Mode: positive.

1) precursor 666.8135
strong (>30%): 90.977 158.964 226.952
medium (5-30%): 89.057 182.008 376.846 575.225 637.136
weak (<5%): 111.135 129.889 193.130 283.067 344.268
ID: Reads as inorganic or metal-containing ion. RT 4.8 min.

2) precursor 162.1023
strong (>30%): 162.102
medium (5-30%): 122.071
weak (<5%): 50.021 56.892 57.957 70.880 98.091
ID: Best ion formula, uncertain: C9H12N3+. RT 5.1 min.

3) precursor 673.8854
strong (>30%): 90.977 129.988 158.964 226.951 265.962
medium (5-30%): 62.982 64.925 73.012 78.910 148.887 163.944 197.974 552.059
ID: Reads as inorganic or metal-containing ion. RT 4.9 min.

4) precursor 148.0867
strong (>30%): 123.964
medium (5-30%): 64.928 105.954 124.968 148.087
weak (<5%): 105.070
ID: Best ion formula, uncertain: C8H10N3+. The call may need more than this one scan. Some main peaks are unassigned, so the spectrum may be mixed. RT 5.2 min.

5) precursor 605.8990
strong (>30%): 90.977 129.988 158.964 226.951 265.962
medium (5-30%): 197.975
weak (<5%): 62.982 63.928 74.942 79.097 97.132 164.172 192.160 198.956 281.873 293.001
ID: Reads as inorganic or metal-containing ion. RT 5.1 min.

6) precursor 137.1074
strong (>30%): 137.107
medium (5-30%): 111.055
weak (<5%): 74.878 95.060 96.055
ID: Neutral losses: C3H6 to 95.060. C8H13N2+; most likely C8H12N2 as [M+H]+. No structure assigned. RT 5.1 min.

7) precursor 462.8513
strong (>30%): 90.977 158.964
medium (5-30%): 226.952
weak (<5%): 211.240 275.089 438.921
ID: Reads as salt cluster ion (C4H8O10Cl2Na6K+). RT 5.1 min.

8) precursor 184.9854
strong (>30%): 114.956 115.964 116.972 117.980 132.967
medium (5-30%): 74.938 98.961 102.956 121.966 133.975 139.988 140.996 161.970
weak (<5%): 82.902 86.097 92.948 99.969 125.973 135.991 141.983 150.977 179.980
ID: Reads as inorganic or metal-containing ion. RT 4.9 min.

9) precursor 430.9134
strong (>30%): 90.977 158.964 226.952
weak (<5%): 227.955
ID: Reads as salt cluster ion (C6H6O12Na7+). RT 5.2 min.

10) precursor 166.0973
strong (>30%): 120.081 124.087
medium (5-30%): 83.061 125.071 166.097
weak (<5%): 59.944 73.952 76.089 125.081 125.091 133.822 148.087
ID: Neutral losses: C2H2O to 124.087. C8H12N3O+; most likely C8H11N3O as [M+H]+. No structure assigned. RT 5.3 min.

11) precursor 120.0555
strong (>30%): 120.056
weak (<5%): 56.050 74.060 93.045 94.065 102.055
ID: Neutral losses: HCN to 93.045. C6H6N3+; most likely C6H5N3 as [M+H]+. No structure assigned. RT 5.2 min.

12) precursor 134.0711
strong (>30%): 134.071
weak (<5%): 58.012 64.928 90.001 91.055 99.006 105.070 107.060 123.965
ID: Neutral losses: HCN to 107.060. Ion formula C7H8N3+; adduct and structure open. A better scan would help confirm this. RT 5.3 min.

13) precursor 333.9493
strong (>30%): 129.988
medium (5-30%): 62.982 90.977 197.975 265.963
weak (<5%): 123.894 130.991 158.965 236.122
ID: Reads as inorganic or metal-containing ion. RT 5.3 min.

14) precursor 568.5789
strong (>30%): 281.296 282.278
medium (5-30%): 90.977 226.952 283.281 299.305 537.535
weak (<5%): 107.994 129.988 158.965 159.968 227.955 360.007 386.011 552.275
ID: Best ion formula, uncertain: C35H74N3O2+. A better scan would help confirm this. RT 4.9 min.
Possible structures for C35H70N2O2 [M+NH4]+ (probability): N-[2-(hexadecanoylamino)ethyl]heptadecanamide, CCCCCCCCCCCCCCCCC(=O)NCCNC(=O)CCCCCCCCCCCCCCC: 32% | none of these: 68%

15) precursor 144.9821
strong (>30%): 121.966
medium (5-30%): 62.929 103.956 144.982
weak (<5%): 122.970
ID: Reads as inorganic or metal-containing ion. RT 5.1 min.

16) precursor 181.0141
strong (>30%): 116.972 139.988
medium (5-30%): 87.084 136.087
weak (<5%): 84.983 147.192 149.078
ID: Reads as inorganic or metal-containing ion. RT 5.2 min.

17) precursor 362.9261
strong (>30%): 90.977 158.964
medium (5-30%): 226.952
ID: Reads as salt cluster ion (C5H5O10Na6+). RT 4.9 min.

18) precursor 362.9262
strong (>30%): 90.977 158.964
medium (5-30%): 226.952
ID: Reads as salt cluster ion (C5H5O10Na6+). RT 5.2 min.

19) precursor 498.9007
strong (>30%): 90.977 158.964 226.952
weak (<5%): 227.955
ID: Reads as salt cluster ion (C7H3O10F6Na6+). RT 5.2 min.

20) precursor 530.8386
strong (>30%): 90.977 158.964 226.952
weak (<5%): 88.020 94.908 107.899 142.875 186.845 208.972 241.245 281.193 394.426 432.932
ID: Reads as salt cluster ion (C5H9O12Cl2Na7K+). RT 5.0 min.

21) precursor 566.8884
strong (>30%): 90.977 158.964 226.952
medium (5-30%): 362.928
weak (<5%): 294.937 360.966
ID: Reads as inorganic or metal-containing ion. RT 5.0 min.

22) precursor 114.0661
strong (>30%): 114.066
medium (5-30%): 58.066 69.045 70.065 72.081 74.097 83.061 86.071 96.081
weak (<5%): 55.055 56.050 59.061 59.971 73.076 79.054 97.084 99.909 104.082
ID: Neutral losses: CO to 86.071, CH3NO to 69.045. C4H8N3O+; most likely C4H7N3O as [M+H]+. No structure assigned. RT 5.1 min.
